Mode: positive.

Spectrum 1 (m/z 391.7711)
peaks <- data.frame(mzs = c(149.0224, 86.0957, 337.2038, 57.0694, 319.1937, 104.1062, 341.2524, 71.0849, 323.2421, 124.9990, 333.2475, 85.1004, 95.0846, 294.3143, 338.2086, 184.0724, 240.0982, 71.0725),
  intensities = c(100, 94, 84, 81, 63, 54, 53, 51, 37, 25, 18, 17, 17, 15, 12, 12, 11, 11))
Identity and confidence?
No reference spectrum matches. No confident formula. Small ions: 104.1062 C5H14NO+, 95.0846 C7H11+, 86.0957 C5H12N+, 85.1004 C6H13+, 71.0849 C5H11+, 57.0694 C4H9+. Often a marker: 104.1062 (choline); isomers are possible. Retention 14.5 min.

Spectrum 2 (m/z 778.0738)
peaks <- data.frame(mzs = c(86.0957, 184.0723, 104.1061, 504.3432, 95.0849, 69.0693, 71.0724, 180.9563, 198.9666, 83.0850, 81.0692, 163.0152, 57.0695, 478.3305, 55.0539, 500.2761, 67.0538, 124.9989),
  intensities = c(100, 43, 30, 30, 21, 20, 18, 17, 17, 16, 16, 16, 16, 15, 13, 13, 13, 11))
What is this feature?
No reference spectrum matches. No confident formula. Small ions: 104.1061 C5H14NO+, 95.0849 C7H11+, 86.0957 C5H12N+, 83.0850 C6H11+, 81.0692 C6H9+, 69.0693 C5H9+, 67.0538 C5H7+, 57.0695 C4H9+, 55.0539 C4H7+. Often a marker: 104.1061 (choline); isomers are possible. Retention 14.5 min.

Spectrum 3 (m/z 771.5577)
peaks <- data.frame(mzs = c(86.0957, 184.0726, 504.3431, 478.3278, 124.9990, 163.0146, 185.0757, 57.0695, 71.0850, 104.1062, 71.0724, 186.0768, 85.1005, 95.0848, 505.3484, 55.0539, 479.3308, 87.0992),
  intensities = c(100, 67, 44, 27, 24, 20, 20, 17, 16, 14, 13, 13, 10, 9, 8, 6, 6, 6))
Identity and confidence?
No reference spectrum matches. No confident formula. Small ions: 104.1062 C5H14NO+, 95.0848 C7H11+, 86.0957 C5H12N+, 85.1005 C6H13+, 71.0850 C5H11+, 57.0695 C4H9+, 55.0539 C4H7+. Retention 14.6 min.

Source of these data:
Instrument: Orbitrap Fusion Lumos
Study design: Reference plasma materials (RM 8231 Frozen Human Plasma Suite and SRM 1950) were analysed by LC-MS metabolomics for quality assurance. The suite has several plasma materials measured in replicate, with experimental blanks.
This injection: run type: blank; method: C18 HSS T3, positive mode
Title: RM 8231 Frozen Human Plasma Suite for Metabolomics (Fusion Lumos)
